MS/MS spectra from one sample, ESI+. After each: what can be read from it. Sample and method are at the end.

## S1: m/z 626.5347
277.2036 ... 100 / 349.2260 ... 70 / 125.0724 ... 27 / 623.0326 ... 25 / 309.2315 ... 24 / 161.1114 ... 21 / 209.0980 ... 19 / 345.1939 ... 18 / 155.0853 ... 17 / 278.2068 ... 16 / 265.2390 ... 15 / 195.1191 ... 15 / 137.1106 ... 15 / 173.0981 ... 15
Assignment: By mass alone: 155.0853 C12H11+. No confident formula. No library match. Retention time: 7.4 min.

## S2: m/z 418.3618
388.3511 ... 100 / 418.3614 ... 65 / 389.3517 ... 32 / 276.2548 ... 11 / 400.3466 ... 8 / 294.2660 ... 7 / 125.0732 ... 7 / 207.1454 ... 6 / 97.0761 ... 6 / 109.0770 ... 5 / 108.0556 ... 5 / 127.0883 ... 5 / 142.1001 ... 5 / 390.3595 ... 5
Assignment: Losses from the precursor: CH2O to 388.3511. By mass alone: 97.0761 C5H9N2+. No confident formula. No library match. Retention time: 7.4 min.

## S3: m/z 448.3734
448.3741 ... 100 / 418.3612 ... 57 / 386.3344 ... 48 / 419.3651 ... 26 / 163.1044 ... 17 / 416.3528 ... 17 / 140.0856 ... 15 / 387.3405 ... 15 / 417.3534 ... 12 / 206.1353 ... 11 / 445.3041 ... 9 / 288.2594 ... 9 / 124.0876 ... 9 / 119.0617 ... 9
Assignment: Losses from the precursor: CH2O to 418.3612. No confident formula. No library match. Retention time: 7.4 min.

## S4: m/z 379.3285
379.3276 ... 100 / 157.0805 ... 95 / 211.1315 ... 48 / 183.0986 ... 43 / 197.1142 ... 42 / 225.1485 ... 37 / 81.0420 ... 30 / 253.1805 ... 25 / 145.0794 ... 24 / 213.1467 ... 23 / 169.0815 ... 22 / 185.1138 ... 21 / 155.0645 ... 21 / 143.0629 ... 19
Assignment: No confident formula. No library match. Retention time: 7.4 min.

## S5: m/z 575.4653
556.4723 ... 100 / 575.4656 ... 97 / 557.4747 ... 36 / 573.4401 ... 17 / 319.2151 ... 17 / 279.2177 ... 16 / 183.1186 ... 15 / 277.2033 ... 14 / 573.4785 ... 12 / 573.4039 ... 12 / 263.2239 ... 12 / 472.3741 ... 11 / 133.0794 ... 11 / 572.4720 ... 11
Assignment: No confident formula. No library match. Retention time: 7.4 min.

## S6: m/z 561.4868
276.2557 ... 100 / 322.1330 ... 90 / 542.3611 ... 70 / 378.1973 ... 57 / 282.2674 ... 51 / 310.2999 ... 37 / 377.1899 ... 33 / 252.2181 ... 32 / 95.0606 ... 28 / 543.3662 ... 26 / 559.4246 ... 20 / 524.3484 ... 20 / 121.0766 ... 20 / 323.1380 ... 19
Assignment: By mass alone: 95.0606 C5H7N2+. No confident formula. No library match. Retention time: 7.4 min.

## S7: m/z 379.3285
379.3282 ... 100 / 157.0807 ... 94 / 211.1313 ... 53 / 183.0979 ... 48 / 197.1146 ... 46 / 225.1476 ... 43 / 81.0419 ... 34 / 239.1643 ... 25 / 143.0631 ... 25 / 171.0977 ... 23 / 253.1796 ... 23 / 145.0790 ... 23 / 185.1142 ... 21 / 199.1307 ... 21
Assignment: No confident formula. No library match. Retention time: 7.5 min.

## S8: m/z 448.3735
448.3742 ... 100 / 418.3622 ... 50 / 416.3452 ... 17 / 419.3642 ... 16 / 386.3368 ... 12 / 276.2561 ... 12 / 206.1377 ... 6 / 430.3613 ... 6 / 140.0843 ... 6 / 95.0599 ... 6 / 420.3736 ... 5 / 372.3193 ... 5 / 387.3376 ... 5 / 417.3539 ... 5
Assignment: Losses from the precursor: H2O to 430.3613, CH2O to 418.3622, CH4O to 416.3452. By mass alone: 95.0599 C5H7N2+. No confident formula. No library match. Retention time: 7.5 min.

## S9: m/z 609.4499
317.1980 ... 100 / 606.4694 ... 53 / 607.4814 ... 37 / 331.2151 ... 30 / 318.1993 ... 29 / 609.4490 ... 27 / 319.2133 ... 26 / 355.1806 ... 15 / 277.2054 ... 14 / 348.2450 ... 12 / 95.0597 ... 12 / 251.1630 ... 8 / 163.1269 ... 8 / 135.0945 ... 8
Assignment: By mass alone: 95.0597 C5H7N2+. No confident formula. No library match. Retention time: 7.5 min.

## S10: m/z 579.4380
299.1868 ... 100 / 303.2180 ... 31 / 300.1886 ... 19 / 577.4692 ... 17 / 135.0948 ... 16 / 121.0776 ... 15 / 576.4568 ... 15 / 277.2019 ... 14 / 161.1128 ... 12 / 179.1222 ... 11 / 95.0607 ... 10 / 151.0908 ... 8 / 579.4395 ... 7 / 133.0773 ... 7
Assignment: By mass alone: 95.0607 C5H7N2+. No confident formula. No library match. Retention time: 7.6 min.

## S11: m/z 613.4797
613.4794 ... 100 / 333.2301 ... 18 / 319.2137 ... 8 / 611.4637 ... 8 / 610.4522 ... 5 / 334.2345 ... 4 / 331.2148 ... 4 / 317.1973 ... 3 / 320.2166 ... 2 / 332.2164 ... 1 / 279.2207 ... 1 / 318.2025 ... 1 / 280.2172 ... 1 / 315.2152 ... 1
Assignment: Ranked ion formulas (unconfirmed): C34H65N2O7+ (score 0.31, explains 90%). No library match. Retention time: 7.7 min.

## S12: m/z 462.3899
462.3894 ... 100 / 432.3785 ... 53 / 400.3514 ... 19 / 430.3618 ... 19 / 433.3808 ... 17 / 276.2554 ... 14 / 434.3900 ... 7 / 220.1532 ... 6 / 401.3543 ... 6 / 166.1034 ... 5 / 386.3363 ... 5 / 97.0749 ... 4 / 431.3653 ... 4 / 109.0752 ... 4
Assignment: Losses from the precursor: CH2O to 432.3785, CH4O to 430.3618. By mass alone: 109.0752 C6H9N2+. Ranked ion formulas (unconfirmed): C24H52N3O5+ (score 0.20, explains 48%). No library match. Retention time: 7.7 min.

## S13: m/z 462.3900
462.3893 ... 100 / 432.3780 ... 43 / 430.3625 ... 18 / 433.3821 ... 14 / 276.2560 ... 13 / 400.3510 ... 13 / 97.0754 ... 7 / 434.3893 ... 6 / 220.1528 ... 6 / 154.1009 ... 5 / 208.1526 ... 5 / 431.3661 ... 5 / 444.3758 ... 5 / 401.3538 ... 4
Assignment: Losses from the precursor: CH2O to 432.3780, CH4O to 430.3625. By mass alone: 97.0754 C5H9N2+. No confident formula. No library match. Retention time: 7.7 min.

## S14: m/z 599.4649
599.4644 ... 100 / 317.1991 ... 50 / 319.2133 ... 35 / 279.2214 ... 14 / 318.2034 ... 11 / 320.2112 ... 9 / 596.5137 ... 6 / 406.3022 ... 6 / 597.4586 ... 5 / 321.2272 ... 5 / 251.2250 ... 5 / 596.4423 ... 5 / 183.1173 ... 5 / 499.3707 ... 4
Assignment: No confident formula. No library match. Retention time: 7.7 min.

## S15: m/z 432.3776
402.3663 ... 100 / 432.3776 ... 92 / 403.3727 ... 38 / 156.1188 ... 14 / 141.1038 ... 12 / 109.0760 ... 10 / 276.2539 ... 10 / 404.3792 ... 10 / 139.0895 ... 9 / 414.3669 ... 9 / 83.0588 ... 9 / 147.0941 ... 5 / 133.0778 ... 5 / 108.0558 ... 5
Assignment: Losses from the precursor: CH2O to 402.3663. By mass alone: 109.0760 C6H9N2+. No confident formula. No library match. Retention time: 7.7 min.

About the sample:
Species named by the depositors: Several mushrooms species
Acquired on: impact HD
Sample metadata: extract: methanol; material: mushroom fruiting body tissue; setting: wild collected, mushroom festival, rural
Study: Mount Pisgah Mushrooms 2019 Samples
Keywords: Mushrooms, Mount Pisgah
